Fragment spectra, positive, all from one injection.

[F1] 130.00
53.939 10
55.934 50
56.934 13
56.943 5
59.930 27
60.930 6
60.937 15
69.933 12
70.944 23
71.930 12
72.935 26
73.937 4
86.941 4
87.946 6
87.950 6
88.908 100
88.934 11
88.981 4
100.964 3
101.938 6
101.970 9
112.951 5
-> Reads as inorganic or metal-containing ion. Confidence 0.80. Retention time: 1183 s.

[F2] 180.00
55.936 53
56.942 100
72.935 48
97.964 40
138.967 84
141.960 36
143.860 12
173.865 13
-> Reads as inorganic or metal-containing ion. Confidence 0.80. Retention time: 1183 s.

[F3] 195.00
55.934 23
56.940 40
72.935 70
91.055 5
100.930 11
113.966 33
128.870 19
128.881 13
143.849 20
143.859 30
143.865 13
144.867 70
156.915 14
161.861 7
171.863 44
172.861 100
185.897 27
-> Reads as inorganic or metal-containing ion. Confidence 0.80. Retention time: 1183 s.

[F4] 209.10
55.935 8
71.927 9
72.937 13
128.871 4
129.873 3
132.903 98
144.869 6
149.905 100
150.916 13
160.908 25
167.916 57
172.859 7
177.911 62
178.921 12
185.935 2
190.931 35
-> Reads as inorganic or metal-containing ion. Confidence 0.80. Retention time: 1183 s.

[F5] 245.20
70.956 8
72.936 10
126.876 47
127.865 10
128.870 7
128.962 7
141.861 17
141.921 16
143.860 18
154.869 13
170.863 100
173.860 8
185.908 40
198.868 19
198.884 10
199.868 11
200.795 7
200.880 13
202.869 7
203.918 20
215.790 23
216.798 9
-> Reads as inorganic or metal-containing ion. This scan alone may not settle the call. Confidence 0.78. Retention time: 1183 s.

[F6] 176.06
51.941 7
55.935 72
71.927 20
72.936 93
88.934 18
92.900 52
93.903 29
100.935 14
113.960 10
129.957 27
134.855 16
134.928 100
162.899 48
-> Reads as inorganic or metal-containing ion. Confidence 0.80. Retention time: 1183 s.

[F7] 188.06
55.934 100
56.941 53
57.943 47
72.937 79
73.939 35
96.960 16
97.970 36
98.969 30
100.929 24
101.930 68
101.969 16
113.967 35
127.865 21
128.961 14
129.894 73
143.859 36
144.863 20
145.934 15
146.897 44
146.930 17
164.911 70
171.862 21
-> Reads as inorganic or metal-containing ion. This scan alone may not settle the call. Confidence 0.78. Retention time: 1184 s.

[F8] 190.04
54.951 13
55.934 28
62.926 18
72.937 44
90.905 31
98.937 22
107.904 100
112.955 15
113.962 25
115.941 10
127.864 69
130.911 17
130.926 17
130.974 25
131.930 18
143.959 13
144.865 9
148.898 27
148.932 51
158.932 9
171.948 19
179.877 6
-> Reads as inorganic or metal-containing ion. Confidence 0.80. Retention time: 1184 s.

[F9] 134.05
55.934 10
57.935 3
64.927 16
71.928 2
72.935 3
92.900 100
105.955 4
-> Reads as inorganic or metal-containing ion. Confidence 0.80. Retention time: 1184 s.

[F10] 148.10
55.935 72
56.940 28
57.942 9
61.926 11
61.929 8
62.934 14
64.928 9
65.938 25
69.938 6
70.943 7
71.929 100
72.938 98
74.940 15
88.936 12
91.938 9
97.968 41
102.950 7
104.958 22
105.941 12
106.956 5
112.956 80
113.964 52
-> Reads as inorganic or metal-containing ion. Confidence 0.80. Retention time: 1184 s.

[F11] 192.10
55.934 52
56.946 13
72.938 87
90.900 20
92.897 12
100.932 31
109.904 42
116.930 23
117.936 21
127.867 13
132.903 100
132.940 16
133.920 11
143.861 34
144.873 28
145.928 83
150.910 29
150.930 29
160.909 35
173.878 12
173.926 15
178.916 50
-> Reads as inorganic or metal-containing ion. Confidence 0.80. Retention time: 1184 s.

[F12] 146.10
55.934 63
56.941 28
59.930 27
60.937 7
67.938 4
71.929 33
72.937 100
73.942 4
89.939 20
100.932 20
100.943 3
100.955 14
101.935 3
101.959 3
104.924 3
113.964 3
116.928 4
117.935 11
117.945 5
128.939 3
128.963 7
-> Reads as inorganic or metal-containing ion. Confidence 0.80. Retention time: 1184 s.

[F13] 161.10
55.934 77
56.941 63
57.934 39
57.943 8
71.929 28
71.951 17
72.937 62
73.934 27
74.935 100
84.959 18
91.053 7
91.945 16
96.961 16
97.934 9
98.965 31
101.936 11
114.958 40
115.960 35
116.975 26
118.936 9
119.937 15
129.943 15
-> Reads as inorganic or metal-containing ion. Confidence 0.80. Retention time: 1184 s.

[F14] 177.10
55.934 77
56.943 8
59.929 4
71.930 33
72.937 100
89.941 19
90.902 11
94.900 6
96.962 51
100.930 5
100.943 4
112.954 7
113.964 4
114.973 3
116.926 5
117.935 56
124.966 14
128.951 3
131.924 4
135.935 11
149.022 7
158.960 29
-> Reads as inorganic or metal-containing ion. Confidence 0.80. Retention time: 1185 s.

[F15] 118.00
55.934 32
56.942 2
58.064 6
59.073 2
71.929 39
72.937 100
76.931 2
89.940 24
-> Reads as inorganic or metal-containing ion. Confidence 0.80. Retention time: 1185 s.

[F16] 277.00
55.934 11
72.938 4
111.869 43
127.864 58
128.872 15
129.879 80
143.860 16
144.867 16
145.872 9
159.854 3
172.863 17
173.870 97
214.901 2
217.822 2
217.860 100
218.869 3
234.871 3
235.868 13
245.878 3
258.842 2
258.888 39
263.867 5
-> Reads as inorganic or metal-containing ion. Confidence 0.80. Retention time: 1185 s.

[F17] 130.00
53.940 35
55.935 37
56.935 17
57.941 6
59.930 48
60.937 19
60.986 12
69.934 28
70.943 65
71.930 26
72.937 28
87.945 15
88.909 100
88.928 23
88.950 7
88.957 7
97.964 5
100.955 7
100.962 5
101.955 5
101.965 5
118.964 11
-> Reads as inorganic or metal-containing ion. Confidence 0.80. Retention time: 1185 s.

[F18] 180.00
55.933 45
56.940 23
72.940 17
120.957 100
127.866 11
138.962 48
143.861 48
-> Reads as inorganic or metal-containing ion. Confidence 0.80. Retention time: 1185 s.

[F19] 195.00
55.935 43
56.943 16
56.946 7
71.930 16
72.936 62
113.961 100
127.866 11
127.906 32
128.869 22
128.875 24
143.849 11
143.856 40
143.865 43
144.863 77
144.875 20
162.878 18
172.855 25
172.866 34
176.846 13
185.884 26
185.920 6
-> Reads as inorganic or metal-containing ion. This scan alone may not settle the call. Confidence 0.78. Retention time: 1185 s.

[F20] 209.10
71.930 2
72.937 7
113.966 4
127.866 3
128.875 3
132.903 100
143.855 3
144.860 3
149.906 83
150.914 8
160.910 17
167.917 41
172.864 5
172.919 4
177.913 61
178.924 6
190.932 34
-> Reads as inorganic or metal-containing ion. Confidence 0.80. Retention time: 1185 s.

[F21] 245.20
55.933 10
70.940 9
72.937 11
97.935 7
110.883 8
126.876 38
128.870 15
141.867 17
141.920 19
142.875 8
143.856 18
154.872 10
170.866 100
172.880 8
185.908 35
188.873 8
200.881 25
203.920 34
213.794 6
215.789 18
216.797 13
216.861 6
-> Reads as inorganic or metal-containing ion. Confidence 0.80. Retention time: 1185 s.

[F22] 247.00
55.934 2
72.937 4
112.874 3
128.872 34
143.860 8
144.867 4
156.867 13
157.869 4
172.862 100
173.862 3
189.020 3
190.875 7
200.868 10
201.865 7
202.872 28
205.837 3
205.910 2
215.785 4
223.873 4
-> Reads as inorganic or metal-containing ion. Confidence 0.80. Retention time: 1185 s.

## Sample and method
Sample origin: Mus musculus
Mass spectrometer: ABI Sciex 5600 TripleTOF
Genotype: wild type
Material: serum
Treatment: PCB126
Sample: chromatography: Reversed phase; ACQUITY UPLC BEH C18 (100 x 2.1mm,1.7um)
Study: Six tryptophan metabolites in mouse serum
